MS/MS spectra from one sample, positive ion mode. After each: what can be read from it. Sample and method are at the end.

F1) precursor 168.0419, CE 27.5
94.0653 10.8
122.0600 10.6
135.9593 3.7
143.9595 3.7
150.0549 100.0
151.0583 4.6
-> Not annotated.

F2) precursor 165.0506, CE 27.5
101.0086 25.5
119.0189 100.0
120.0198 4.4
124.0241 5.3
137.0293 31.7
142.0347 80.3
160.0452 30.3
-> Probably not a sample metabolite as such: magnesium adduct ion, MgC6H9N2O2+. (p = 0.76).

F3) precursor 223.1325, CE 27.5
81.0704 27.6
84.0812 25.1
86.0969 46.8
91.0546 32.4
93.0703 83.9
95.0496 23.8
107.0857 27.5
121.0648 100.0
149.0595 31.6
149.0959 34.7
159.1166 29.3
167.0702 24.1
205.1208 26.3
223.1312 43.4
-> Neutral losses: C4H8 to 167.0702, CH2O2 + H2O to 159.1166. Fragments with one fitting formula: 159.1166 C12H15+, 149.0959 C10H13O+, 121.0648 C8H9O+, 107.0857 C8H11+, 95.0496 C6H7O+, 93.0703 C7H9+, 91.0546 C7H7+, 86.0969 C5H12N+, 84.0812 C5H10N+, 81.0704 C6H9+. Commonly read as 91.0546 (benzyl or tropylium), 86.0969 (leucine or isoleucine immonium), 84.0812 (lysine or pipecolate immonium), though other structures fit.

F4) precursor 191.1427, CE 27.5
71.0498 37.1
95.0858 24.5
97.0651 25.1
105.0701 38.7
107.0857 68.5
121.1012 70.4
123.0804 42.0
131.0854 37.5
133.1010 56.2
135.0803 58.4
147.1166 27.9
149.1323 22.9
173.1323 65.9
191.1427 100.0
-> Neutral losses: H2O to 173.1323, C2H2O to 149.1323, C4H8 to 135.0803, C5H8 to 123.0804. Fragments with one fitting formula: 173.1323 C13H17+, 149.1323 C11H17+, 147.1166 C11H15+, 135.0803 C9H11O+, 133.1010 C10H13+, 131.0854 C10H11+, 123.0804 C8H11O+, 121.1012 C9H13+, 107.0857 C8H11+, 105.0701 C8H9+, 97.0651 C6H9O+, 95.0858 C7H11+, 71.0498 C4H7O+.

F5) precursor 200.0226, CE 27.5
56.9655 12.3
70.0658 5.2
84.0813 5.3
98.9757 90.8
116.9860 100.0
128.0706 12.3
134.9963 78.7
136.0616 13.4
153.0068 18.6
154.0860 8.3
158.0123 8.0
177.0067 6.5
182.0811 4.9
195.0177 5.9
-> Reads as inorganic or metal-containing ion. (p = 0.80).

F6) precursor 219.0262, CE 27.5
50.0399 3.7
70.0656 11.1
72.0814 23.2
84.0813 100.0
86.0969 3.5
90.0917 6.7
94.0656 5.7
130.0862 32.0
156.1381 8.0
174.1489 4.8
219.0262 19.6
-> Unknown.

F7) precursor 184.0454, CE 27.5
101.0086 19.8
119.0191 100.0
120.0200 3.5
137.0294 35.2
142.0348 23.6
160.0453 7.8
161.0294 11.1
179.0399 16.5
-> Probably not a sample metabolite as such: magnesium adduct ion, MgC6H10NO4+. (p = 0.63).

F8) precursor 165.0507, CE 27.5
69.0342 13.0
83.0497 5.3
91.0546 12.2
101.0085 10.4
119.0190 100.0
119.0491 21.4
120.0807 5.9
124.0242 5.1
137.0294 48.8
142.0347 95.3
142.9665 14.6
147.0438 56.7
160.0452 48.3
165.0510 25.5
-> Not annotated.

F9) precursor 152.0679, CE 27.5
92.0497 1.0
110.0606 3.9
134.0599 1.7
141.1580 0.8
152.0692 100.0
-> C6H11NNaO2+; most likely C6H11NO2 as [M+Na]+. No structure assigned. (p = 0.71).
Peak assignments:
  92.0497 C6H6N+
  110.0606 C6H8NO+
  152.0692 C6H11NNaO2+ (precursor)

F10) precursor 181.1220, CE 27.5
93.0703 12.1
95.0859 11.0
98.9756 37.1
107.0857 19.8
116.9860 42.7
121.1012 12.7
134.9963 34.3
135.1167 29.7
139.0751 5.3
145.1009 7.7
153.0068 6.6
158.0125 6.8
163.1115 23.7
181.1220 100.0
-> Composition C11H17O2+; not identified further.

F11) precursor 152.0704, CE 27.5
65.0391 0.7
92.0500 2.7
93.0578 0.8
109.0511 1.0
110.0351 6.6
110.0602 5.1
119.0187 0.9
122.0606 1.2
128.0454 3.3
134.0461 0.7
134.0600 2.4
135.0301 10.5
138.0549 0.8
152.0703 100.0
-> C8H10NO2+; most likely C8H9NO2 as [M+H]+. No structure assigned.

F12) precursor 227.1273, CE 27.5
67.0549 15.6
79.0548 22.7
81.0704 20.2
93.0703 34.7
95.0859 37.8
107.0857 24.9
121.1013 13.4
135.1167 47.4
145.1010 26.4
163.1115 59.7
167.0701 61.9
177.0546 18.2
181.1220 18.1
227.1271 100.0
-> Neutral losses: CH2O2 to 181.1220, CH2O2 + H2O to 163.1115, C5H8O4 to 95.0859, C6H10O4 to 81.0704. Fragments with one fitting formula: 135.1167 C10H15+, 121.1013 C9H13+, 107.0857 C8H11+, 95.0859 C7H11+, 93.0703 C7H9+, 81.0704 C6H9+, 79.0548 C6H7+, 67.0549 C5H7+.

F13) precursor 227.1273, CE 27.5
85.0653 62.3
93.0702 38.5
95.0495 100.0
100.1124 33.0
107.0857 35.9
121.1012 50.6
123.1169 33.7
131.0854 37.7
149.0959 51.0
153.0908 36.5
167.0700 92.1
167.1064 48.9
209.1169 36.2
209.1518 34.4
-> Neutral losses: H2O to 209.1169, C2H4O2 to 167.1064. Fragments with one fitting formula: 123.1169 C9H15+, 121.1012 C9H13+, 107.0857 C8H11+, 95.0495 C6H7O+, 93.0702 C7H9+, 85.0653 C5H9O+.

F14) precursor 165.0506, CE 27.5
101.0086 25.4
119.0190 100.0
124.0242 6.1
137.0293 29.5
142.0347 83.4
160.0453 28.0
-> Probably not a sample metabolite as such: magnesium adduct ion, MgC6H9N2O2+. (p = 0.76).

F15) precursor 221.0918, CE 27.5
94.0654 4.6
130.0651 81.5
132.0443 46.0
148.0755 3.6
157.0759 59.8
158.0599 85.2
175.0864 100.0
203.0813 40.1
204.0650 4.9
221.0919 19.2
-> [M+H]+ of C11H12N2O3; best candidate, uncertain: Oxindolylalanine, NC(CC1C(=O)Nc2ccccc21)C(=O)O. Class: Indoles and derivatives. (p = 0.63).
Peak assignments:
  94.0654 C6H8N+
  130.0651 C9H8N+
  132.0443 C8H6NO+
  157.0759 C10H9N2+
  158.0599 C10H8NO+
  175.0864 C10H11N2O+
  203.0813 C11H11N2O2+
  204.0650 C11H10NO3+
  221.0919 C11H13N2O3+ (precursor)
Ranked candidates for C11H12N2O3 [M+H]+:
  Oxindolylalanine, NC(CC1C(=O)Nc2ccccc21)C(=O)O (63%)
  O=C(O)C1CC2c3ccccc3NOC2N1 (4%)
  2-(3-amino-2-oxo-3,4-dihydro-1H-quinolin-4-yl)acetic acid, NC1C(=O)Nc2ccccc2C1CC(=O)O (4%)
  O=C(O)C1CC2(O)c3ccccc3NC2N1 (3%)
  none of these (26%)

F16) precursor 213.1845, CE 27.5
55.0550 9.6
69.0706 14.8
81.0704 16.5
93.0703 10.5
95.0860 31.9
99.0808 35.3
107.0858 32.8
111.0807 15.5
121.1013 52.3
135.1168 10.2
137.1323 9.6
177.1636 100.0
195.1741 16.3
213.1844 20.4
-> C13H25O2+; most likely C13H24O2 as [M+H]+. No structure assigned. (p = 0.88).
Peak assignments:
  55.0550 C4H7+
  69.0706 C5H9+
  81.0704 C6H9+
  93.0703 C7H9+
  95.0860 C7H11+
  99.0808 C6H11O+
  107.0858 C8H11+
  111.0807 C7H11O+
  135.1168 C10H15+
  137.1323 C10H17+
  177.1636 C13H21+
  195.1741 C13H23O+
  213.1844 C13H25O2+ (precursor)

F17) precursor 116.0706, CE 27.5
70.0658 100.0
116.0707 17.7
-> Best structure, with high confidence: Proline, O=C(O)C1CCCN1 (C5H9NO2, [M+H]+). Class: Carboxylic acids and derivatives. (p = 0.92).
Peak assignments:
  70.0658 C4H8N+ pyrrolinium (proline/pyrrolidine immonium)
  116.0707 C5H10NO2+ (precursor)
Ranked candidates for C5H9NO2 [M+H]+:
  Proline, O=C(O)C1CCCN1 (92%)
  none of these (8%)

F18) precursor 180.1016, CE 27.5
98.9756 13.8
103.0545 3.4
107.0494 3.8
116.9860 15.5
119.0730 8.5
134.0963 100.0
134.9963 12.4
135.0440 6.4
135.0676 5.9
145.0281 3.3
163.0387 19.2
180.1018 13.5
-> Likely N-Methylphenylalanine, CNC(Cc1ccccc1)C(=O)O (C10H13NO2, [M+H]+). (p = 0.71).
Peak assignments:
  134.0963 C9H12N+
  135.0440 C8H7O2+
  180.1018 C10H14NO2+ (precursor)
Ranked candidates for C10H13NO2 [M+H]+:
  N-Methylphenylalanine, CNC(Cc1ccccc1)C(=O)O (71%)
  none of these (29%)

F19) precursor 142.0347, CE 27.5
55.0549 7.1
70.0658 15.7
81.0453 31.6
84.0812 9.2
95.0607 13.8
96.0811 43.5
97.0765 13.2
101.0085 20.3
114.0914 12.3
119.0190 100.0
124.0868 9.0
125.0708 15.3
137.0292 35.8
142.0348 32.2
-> Probably not a sample metabolite as such: magnesium adduct ion, MgC4H8NO3+. (p = 0.57).

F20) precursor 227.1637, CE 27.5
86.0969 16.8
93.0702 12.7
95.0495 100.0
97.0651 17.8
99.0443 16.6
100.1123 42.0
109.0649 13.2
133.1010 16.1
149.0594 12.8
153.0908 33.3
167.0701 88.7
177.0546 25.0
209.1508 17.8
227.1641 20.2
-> Fragments with one fitting formula: 109.0649 C7H9O+, 99.0443 C5H7O2+, 97.0651 C6H9O+, 95.0495 C6H7O+, 93.0702 C7H9+.

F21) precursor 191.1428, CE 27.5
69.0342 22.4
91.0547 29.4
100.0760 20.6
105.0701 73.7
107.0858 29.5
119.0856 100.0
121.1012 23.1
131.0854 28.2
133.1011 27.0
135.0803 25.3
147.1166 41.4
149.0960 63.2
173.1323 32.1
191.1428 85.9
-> Neutral losses: H2O to 173.1323, C3H6 to 149.0960, C4H8 to 135.0803. Fragments with one fitting formula: 173.1323 C13H17+, 149.0960 C10H13O+, 147.1166 C11H15+, 135.0803 C9H11O+, 133.1011 C10H13+, 131.0854 C10H11+, 121.1012 C9H13+, 119.0856 C9H11+, 107.0858 C8H11+, 105.0701 C8H9+, 91.0547 C7H7+. Commonly read as 91.0547 (benzyl or tropylium), though other structures fit.

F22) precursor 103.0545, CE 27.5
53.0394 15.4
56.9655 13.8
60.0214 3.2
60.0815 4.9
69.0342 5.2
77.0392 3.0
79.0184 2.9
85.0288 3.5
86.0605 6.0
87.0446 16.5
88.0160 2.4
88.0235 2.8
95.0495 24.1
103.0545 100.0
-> Tentative composition C8H7+. The call may need more than this one scan.

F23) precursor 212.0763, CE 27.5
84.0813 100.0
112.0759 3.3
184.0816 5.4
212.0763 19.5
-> Fragments with one fitting formula: 84.0813 C5H10N+. Commonly read as 84.0813 (lysine or pipecolate immonium), though other structures fit. Tentative formulas, best first: C6H14NO7+, score 0.83.

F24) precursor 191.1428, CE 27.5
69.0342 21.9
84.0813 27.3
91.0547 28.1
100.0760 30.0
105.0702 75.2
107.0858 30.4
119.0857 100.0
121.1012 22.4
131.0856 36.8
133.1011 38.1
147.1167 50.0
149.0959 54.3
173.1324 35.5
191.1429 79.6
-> Neutral losses: H2O to 173.1324, C3H6 to 149.0959. Fragments with one fitting formula: 173.1324 C13H17+, 149.0959 C10H13O+, 147.1167 C11H15+, 133.1011 C10H13+, 131.0856 C10H11+, 121.1012 C9H13+, 119.0857 C9H11+, 107.0858 C8H11+, 105.0702 C8H9+, 91.0547 C7H7+, 69.0342 C4H5O+. Commonly read as 91.0547 (benzyl or tropylium), though other structures fit.

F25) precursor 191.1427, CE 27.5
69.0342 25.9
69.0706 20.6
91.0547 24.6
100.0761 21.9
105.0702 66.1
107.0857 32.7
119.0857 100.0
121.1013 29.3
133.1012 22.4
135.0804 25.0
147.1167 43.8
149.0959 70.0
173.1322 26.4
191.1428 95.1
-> Neutral losses: H2O to 173.1322, C3H6 to 149.0959, C4H8 to 135.0804. Fragments with one fitting formula: 173.1322 C13H17+, 149.0959 C10H13O+, 147.1167 C11H15+, 135.0804 C9H11O+, 133.1012 C10H13+, 121.1013 C9H13+, 119.0857 C9H11+, 107.0857 C8H11+, 105.0702 C8H9+, 91.0547 C7H7+, 69.0706 C5H9+, 69.0342 C4H5O+. Commonly read as 91.0547 (benzyl or tropylium), though other structures fit.

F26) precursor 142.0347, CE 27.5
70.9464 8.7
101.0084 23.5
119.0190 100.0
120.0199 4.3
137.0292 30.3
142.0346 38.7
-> Probably not a sample metabolite as such: magnesium adduct ion, MgC4H8NO3+. (p = 0.95).

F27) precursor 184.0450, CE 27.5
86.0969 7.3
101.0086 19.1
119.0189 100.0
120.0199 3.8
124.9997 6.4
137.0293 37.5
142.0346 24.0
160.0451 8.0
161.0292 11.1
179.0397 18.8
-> Probably not a sample metabolite as such: magnesium adduct ion, MgC6H10NO4+. (p = 0.63).

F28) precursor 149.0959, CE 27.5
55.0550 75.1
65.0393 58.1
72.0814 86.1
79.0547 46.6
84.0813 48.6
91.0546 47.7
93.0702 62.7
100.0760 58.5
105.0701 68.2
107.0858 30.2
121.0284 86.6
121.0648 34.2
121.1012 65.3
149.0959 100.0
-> Neutral losses: CO to 121.1012, C2H4 to 121.0648, C2H2O to 107.0858. Fragments with one fitting formula: 121.1012 C9H13+, 121.0648 C8H9O+, 107.0858 C8H11+, 105.0701 C8H9+, 93.0702 C7H9+, 91.0546 C7H7+, 79.0547 C6H7+, 72.0814 C4H10N+, 65.0393 C5H5+. Commonly read as 91.0546 (benzyl or tropylium), though other structures fit.

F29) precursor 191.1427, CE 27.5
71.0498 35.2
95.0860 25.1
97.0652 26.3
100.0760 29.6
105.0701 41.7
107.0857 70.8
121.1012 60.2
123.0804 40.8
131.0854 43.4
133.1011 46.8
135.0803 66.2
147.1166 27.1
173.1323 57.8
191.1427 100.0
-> Neutral losses: H2O to 173.1323, C4H8 to 135.0803, C5H8 to 123.0804. Fragments with one fitting formula: 173.1323 C13H17+, 147.1166 C11H15+, 135.0803 C9H11O+, 133.1011 C10H13+, 131.0854 C10H11+, 123.0804 C8H11O+, 121.1012 C9H13+, 107.0857 C8H11+, 105.0701 C8H9+, 97.0652 C6H9O+, 95.0860 C7H11+, 71.0498 C4H7O+.

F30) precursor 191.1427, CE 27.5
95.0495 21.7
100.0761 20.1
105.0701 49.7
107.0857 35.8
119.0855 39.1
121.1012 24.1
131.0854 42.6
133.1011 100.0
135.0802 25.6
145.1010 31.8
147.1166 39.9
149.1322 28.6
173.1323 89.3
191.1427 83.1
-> Neutral losses: H2O to 173.1323, C2H2O to 149.1322, C2H6O to 145.1010, C4H8 to 135.0802. Fragments with one fitting formula: 173.1323 C13H17+, 149.1322 C11H17+, 147.1166 C11H15+, 145.1010 C11H13+, 135.0802 C9H11O+, 133.1011 C10H13+, 131.0854 C10H11+, 121.1012 C9H13+, 119.0855 C9H11+, 107.0857 C8H11+, 105.0701 C8H9+, 95.0495 C6H7O+.

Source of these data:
Source given for the study: Pithecellobium dulce
Instrument: Q Exactive
Project: Reference metabolome of Pithecellobium dulce, several tissues, redundant spectra removed
